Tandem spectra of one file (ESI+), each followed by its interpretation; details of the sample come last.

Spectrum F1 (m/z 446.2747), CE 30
88.1120 999 C5H14N+
97.0640 332 C6H9O+
99.0438 304 C5H7O2+
317.2504 237
72.9358 235
87.8883 224
260.2294 224
Interpretation: Tentative composition C22H40NO8+. This scan alone may not settle the call. Estimated probability 0.83. The spectrum may be mixed. RT = 1770 s

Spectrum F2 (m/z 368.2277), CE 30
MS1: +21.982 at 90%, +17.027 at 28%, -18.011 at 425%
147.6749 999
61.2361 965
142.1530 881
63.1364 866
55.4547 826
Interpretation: Tentative composition C16H34NO8+. Another ion of the same compound would help confirm this. Some main peaks are unassigned, so the spectrum may be mixed. RT = 1770 s

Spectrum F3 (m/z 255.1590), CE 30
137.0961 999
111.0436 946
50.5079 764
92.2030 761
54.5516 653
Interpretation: The ion is C14H23O4+. This scan alone may not settle the call. Some main peaks are unassigned, so the spectrum may be mixed. The spectrum may be mixed. RT = 1771 s

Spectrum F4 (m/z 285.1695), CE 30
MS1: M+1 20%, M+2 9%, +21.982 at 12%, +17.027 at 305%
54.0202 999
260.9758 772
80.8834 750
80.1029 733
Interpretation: Tentative composition C15H25O5+. Another ion of the same compound would help confirm this. Some main peaks are unassigned, so the spectrum may be mixed. RT = 1771 s

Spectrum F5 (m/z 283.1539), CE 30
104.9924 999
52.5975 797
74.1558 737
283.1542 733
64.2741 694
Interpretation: Tentative composition C15H23O5+. Another ion of the same compound would help confirm this. Some main peaks are unassigned, so the spectrum may be mixed. The spectrum may be mixed. RT = 1771 s

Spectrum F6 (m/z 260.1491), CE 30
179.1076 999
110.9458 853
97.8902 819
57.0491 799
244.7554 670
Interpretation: Tentative composition C12H22NO5+. This scan alone may not settle the call. Some main peaks are unassigned, so the spectrum may be mixed. RT = 1771 s

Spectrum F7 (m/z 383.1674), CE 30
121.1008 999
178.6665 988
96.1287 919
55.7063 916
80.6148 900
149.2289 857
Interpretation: Tentative composition C17H28NaO8+. Another ion of the same compound would help confirm this. Some main peaks are unassigned, so the spectrum may be mixed. The spectrum may be mixed. RT = 1771 s

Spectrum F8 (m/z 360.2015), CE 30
88.1121 999 C5H14N+
74.0965 419 C4H12N+
66.0130 326
213.2353 322
134.0553 306
99.0446 284 C5H7O2+
76.9254 280
Interpretation: Tentative composition C17H30NO7+. This scan alone may not settle the call. Estimated probability 0.83. The spectrum may be mixed. RT = 1772 s

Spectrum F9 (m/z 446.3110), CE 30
88.1119 999 C5H14N+
102.1276 451 C6H16N+
99.0442 419 C5H7O2+
74.0969 326 C4H12N+
167.9494 314
132.1120 290
111.8423 257
Interpretation: Tentative composition C23H44NO7+. This scan alone may not settle the call. Estimated probability 0.72. The spectrum may be mixed. RT = 1772 s

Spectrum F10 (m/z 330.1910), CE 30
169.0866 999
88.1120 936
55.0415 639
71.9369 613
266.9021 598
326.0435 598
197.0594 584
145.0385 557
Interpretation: Tentative composition C16H28NO6+. This scan alone may not settle the call. Some main peaks are unassigned, so the spectrum may be mixed. The spectrum may be mixed. RT = 1772 s

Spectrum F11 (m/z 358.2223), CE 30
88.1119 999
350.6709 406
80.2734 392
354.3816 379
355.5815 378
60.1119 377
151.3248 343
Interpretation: Tentative composition C18H32NO6+. This scan alone may not settle the call. Some main peaks are unassigned, so the spectrum may be mixed. The spectrum may be mixed. RT = 1772 s

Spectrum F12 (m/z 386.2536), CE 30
88.1118 999 C5H14N+
238.1626 205
68.0077 187
Interpretation: Tentative composition C20H36NO6+. This scan alone may not settle the call. Estimated probability 0.88. The spectrum may be mixed. RT = 1772 s

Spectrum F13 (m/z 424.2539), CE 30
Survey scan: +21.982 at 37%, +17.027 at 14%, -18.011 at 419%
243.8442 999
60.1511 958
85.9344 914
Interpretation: Tentative composition C19H38NO9+. Another ion of the same compound would help confirm this. Some main peaks are unassigned, so the spectrum may be mixed. RT = 1772 s

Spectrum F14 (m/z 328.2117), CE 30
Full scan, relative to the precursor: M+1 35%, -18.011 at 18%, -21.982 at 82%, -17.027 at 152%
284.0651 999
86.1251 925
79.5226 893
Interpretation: Tentative composition C17H30NO5+. This scan alone may not settle the call. Some main peaks are unassigned, so the spectrum may be mixed. RT = 1772 s

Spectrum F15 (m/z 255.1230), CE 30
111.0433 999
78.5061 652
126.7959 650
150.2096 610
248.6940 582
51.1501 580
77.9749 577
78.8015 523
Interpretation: Tentative composition C13H19O5+. This scan alone may not settle the call. Some main peaks are unassigned, so the spectrum may be mixed. The spectrum may be mixed. RT = 1772 s

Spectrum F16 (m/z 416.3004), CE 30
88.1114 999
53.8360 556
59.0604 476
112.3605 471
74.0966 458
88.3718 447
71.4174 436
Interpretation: Tentative composition C22H42NO6+. This scan alone may not settle the call. Some main peaks are unassigned, so the spectrum may be mixed. The spectrum may be mixed. RT = 1772 s

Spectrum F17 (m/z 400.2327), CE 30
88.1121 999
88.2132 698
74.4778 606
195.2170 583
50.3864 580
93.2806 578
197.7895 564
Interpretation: Tentative composition C20H34NO7+. This scan alone may not settle the call. Some main peaks are unassigned, so the spectrum may be mixed. The spectrum may be mixed. RT = 1773 s

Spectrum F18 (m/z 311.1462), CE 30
113.0595 999 C6H9O2+
123.0416 986 C5H8NaO2+
115.9260 913
140.9028 893
Interpretation: Tentative composition C14H24NaO6+. Another ion of the same compound would help confirm this. Estimated probability 0.87. The spectrum may be mixed. RT = 1773 s

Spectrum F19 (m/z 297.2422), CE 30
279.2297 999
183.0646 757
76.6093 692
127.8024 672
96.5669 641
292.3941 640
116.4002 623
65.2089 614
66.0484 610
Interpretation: The ion is C18H33O3+. This scan alone may not settle the call. Some main peaks are unassigned, so the spectrum may be mixed. The spectrum may be mixed. RT = 1773 s

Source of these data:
Organism: Caenorhabditis elegans
Instrument: Thermo Orbitrap ID-X Tribrid
Medium: NGM plates with OP50, 51 mM NaCl
Genotype: osm-8(dr170) mutant
Method: positive mode lipidomics, C18
Material: whole worms (day 1 adults)
Time: day 1 adult
This injection: sample source: C.Elegans tissue
Study: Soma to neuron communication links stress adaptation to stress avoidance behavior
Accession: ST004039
